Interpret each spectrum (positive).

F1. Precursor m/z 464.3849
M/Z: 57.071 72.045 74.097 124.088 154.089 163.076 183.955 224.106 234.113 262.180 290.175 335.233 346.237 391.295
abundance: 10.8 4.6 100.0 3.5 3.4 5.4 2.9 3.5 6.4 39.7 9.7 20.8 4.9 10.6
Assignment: Low-mass fragments fit 74.097 C4H12N+, 57.071 C4H9+. RT = 8.8 min

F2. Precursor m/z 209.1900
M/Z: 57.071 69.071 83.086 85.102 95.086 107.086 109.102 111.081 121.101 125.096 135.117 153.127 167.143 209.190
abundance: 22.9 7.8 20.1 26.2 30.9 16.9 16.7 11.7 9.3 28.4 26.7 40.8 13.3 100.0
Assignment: Composition C14H25O+; not identified further. Confidence 1.00. RT = 8.8 min.
Peak assignments: 209.190: C14H25O+ precursor | 167.143: C11H19O+ (C3H6 lost) | 153.127: C10H17O+ (C4H8 lost) | 135.117: C10H15+ (C4H10O lost) | 125.096: C8H13O+ (C6H12 lost) | 121.101: C9H13+ (C5H12O lost) | 111.081: C7H11O+ (C7H14 lost) | 109.102: C8H13+ | 107.086: C8H11+ | 95.086: C7H11+ | 85.102: C6H13+ | 83.086: C6H11+ | 69.071: C5H9+ | 57.071: C4H9+
Chance of each structure for C14H26O2 [M+H-H2O]+: 2,4,7,9-Tetramethyl-5-decyne-4,7-diol, CC(C)CC(C)(O)C#CC(C)(O)CC(C)C (30%) | other (70%)

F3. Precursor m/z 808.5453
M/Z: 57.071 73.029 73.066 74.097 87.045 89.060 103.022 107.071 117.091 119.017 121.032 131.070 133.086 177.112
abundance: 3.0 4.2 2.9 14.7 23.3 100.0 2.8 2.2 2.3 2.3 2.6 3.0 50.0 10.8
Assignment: Low-mass fragments fit 133.086 C6H13O3+, 89.060 C4H9O2+, 87.045 C4H7O2+, 74.097 C4H12N+. RT = 8.8 min

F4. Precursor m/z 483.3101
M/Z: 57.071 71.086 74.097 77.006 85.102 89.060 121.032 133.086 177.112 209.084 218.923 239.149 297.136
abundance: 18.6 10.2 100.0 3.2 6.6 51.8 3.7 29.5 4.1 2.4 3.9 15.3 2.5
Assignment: Low-mass fragments fit 133.086 C6H13O3+, 89.060 C4H9O2+, 85.102 C6H13+, 74.097 C4H12N+, 71.086 C5H11+. RT = 8.7 min

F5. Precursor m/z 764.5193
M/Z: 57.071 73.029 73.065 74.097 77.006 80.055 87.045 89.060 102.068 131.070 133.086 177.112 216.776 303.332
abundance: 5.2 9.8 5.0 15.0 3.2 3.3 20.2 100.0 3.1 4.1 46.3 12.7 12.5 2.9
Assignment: Low-mass fragments fit 133.086 C6H13O3+, 89.060 C4H9O2+, 87.045 C4H7O2+, 74.097 C4H12N+, 73.065 C4H9O+, 73.029 C3H5O2+, 57.071 C4H9+. RT = 8.7 min

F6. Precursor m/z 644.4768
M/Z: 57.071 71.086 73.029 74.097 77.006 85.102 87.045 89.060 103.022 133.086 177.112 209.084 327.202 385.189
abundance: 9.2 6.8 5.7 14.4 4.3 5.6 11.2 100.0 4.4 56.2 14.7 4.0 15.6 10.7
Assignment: Low-mass fragments fit 133.086 C6H13O3+, 89.060 C4H9O2+, 87.045 C4H7O2+, 85.102 C6H13+, 74.097 C4H12N+, 73.029 C3H5O2+, 71.086 C5H11+. RT = 8.8 min

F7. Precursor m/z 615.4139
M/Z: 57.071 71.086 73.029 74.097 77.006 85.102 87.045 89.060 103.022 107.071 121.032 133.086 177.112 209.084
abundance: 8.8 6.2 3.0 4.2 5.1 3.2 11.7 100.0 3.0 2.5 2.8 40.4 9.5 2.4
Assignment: Low-mass fragments fit 133.086 C6H13O3+, 89.060 C4H9O2+, 87.045 C4H7O2+, 71.086 C5H11+. RT = 8.7 min

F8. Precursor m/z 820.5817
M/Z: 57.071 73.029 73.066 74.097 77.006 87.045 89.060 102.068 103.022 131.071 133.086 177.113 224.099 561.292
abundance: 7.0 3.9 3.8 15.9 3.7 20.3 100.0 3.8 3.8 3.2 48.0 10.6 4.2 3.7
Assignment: Low-mass fragments fit 133.086 C6H13O3+, 89.060 C4H9O2+, 87.045 C4H7O2+, 74.097 C4H12N+. RT = 8.8 min

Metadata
Acquired on: Q Exactive HF
Preparation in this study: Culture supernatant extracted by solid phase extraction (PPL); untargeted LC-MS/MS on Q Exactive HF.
Run type: medium control
Extract: solid phase extraction (PPL)
Data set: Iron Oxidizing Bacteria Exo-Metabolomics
